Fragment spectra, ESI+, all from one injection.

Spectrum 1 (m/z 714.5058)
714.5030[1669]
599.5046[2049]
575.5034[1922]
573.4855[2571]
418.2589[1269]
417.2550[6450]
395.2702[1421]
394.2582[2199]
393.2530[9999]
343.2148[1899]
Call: Tentatively the lipid PE 34:3 (C39H72NO8P, [M+H]+). RT = 6.7 min.
Peak assignments: 343.2148 C21H29NO3+• | 393.2530 C22H35NO5+• | 395.2702 C23H40O3P+ | 573.4855 C37H65O4+ | 575.5034 C37H67O4+ | 714.5030 C39H73NO8P+ precursor

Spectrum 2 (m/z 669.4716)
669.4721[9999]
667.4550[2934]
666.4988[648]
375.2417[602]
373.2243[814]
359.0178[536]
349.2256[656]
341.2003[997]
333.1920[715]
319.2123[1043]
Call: Unassigned. RT = 6.7 min

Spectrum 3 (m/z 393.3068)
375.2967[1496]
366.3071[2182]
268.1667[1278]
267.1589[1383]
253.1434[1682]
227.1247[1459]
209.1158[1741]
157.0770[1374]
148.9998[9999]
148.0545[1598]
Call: Losses from the precursor: H2O to 375.2967. RT = 6.8 min

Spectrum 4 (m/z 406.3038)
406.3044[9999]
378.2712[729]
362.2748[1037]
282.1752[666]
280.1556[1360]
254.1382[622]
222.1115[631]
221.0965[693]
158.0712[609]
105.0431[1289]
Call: Losses from the precursor: C2H4 to 378.2712. By mass alone: 158.0712 C9H8N3+. RT = 7.2 min

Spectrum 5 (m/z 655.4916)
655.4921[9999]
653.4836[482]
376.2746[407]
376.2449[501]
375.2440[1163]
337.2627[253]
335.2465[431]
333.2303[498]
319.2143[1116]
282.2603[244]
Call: Unassigned. RT = 7.6 min

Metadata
Species: Clitocybe fragrans
MS platform: impact HD
Sample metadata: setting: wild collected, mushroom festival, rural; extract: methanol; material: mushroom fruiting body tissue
Study: Mount Pisgah Mushrooms 2019 Samples
